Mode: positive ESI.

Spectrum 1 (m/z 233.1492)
84.082   36.72%
86.097   100.00% <C5H12N+>
93.046   4.76% <C5H5N2+>
103.054   8.71% <C8H7+>
107.047   7.83%
110.072   34.33%
110.099   5.33%
120.081   65.48%
127.098   5.39%
129.103   23.24%
130.065   9.84% <C9H8N+>
146.117   45.80% <C7H16NO2+ loss of C3H5NO2>
147.044   6.20%
173.128   21.80% <C8H17N2O2+ loss of C2H4O2>
Annotation: Likely formula C10H20N2O4 ([M+H]+, ion C10H21N2O4+). tR 3.5 min.

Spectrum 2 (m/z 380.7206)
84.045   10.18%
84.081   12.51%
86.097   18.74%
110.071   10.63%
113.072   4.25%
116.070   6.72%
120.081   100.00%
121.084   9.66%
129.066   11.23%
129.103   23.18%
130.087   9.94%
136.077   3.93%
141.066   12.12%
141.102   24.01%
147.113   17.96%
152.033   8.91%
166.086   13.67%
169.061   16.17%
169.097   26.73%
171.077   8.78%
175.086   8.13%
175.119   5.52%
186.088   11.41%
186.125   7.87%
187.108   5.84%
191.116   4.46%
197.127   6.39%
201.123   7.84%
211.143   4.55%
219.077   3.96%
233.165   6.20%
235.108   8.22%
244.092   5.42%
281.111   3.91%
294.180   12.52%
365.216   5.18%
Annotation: By mass alone: 171.077 C7H11N2O3+, 169.097 C8H13N2O2+, 169.061 C7H9N2O3+, 147.113 C6H15N2O2+, 141.102 C7H13N2O+, 141.066 C6H9N2O2+, 129.066 C5H9N2O2+, 116.070 C5H10NO2+, 110.071 C5H8N3+, 86.097 C5H12N+, 84.081 C5H10N+, 84.045 C4H6NO+. Often a marker: 86.097 (leucine or isoleucine immonium); isomers are possible. No formula scored well. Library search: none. tR 3.8 min.

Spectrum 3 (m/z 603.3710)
86.098   21.79%
116.071   16.97% <C5H10NO2+>
120.081   7.14%
136.075   31.47% <C8H10NO+>
143.118   6.34% <C7H15N2O+>
155.081   7.72% <C7H11N2O2+>
159.091   6.48% <C10H11N2+>
171.112   7.27% <C8H15N2O2+>
183.149   14.95% <C10H19N2O+>
185.093   8.74% <C8H13N2O3+>
187.144   7.02% <C9H19N2O2+>
199.180   52.78% <C11H23N2O+>
200.183   8.78%
201.123   12.24% <C9H17N2O3+>
211.144   12.56% <C11H19N2O2+>
213.160   7.73% <C11H21N2O2+>
227.175   100.00% <C12H23N2O2+>
228.179   10.17%
229.120   8.12% <C11H13N6+>
229.154   22.11%
233.129   10.67% <C13H17N2O2+>
235.142   14.18%
242.113   15.89% <C10H16N3O4+>
243.132   7.62%
260.125   12.73% <C10H18N3O5+>
261.125   9.39%
263.139   15.05% <C14H19N2O3+>
279.133   29.83% <C12H17N5O3+•>
295.165   8.44% <C15H23N2O4+>
326.243   32.79%
327.248   7.26%
345.212   6.80%
373.207   6.84% <C16H29N4O6+>
392.217   18.08%
489.271   45.51% <C25H37N4O6+>
490.273   13.40%
Annotation: Likely formula C27H50N6O9 ([M+H]+, ion C27H51N6O9+). This scan alone may not settle the call. tR 4.2 min.

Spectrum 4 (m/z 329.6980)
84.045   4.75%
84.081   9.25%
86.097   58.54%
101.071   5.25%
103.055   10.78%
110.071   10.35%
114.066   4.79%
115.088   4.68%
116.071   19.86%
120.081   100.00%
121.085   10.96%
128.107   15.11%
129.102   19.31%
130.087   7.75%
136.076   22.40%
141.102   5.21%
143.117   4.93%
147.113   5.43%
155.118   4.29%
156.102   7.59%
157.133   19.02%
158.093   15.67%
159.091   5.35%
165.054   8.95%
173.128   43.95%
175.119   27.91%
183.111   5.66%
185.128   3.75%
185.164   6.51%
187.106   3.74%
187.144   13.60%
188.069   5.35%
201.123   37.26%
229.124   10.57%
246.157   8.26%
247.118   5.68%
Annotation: By mass alone: 128.107 C7H14NO+, 116.071 C5H10NO2+, 110.071 C5H8N3+, 103.055 C8H7+, 101.071 C4H9N2O+, 84.081 C5H10N+. No formula scored well. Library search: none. tR 3.5 min.

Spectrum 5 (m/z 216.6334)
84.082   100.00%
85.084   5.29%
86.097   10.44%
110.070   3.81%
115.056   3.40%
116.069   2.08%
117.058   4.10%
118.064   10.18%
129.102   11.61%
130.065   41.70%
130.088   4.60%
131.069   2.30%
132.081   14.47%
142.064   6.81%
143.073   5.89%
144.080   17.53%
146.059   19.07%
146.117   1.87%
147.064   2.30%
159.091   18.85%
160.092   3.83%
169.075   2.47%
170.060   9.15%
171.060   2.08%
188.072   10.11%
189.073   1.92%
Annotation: No formula scored well. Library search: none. tR 3.7 min.

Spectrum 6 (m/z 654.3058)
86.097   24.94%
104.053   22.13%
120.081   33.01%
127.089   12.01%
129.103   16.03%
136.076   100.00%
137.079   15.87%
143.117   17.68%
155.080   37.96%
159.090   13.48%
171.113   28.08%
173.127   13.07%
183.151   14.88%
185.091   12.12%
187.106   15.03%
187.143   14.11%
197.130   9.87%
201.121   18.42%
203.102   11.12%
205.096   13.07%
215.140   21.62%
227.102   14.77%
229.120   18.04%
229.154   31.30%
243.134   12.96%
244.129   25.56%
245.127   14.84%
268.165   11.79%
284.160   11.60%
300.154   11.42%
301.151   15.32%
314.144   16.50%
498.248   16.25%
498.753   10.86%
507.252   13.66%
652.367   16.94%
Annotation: By mass alone: 171.113 C8H15N2O2+, 136.076 C8H10NO+, 86.097 C5H12N+. Often a marker: 136.076 (tyrosine immonium), 86.097 (leucine or isoleucine immonium); isomers are possible. No formula scored well. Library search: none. tR 4.0 min.

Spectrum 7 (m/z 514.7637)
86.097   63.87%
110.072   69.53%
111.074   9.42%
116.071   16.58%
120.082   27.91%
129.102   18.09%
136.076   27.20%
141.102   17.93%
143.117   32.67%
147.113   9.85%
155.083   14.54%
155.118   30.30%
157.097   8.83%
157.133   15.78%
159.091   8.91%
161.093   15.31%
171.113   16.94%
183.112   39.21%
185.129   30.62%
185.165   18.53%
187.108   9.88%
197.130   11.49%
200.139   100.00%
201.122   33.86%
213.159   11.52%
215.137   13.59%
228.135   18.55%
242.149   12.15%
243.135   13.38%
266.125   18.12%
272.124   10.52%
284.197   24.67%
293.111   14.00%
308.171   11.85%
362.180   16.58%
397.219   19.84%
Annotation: By mass alone: 171.113 C8H15N2O2+, 155.118 C8H15N2O+, 147.113 C6H15N2O2+, 136.076 C8H10NO+, 116.071 C5H10NO2+. Often a marker: 136.076 (tyrosine immonium); isomers are possible. No formula scored well. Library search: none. tR 4.2 min.

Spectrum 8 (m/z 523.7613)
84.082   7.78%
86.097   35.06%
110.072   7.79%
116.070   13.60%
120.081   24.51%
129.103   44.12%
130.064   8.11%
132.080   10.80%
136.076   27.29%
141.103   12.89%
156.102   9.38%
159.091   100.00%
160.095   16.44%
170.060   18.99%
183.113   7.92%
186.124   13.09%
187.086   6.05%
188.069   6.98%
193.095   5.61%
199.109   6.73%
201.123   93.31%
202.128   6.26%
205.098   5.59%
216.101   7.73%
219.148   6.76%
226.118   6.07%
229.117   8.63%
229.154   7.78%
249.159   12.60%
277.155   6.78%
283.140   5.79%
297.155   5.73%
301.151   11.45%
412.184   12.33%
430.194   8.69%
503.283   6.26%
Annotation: By mass alone: 159.091 C10H11N2+, 156.102 C8H14NO2+, 141.103 C7H13N2O+, 136.076 C8H10NO+, 116.070 C5H10NO2+, 110.072 C5H8N3+. Often a marker: 159.091 (tryptophan immonium), 136.076 (tyrosine immonium); isomers are possible. No formula scored well. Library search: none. tR 4.0 min.

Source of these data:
Sample origin: Kyphosus cinerascens
Instrument: maXis
Preparation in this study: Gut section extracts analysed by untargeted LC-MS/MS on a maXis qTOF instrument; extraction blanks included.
Run details: treatment: wild diet; material: pyloric caeca; setting: wild-caught
Project: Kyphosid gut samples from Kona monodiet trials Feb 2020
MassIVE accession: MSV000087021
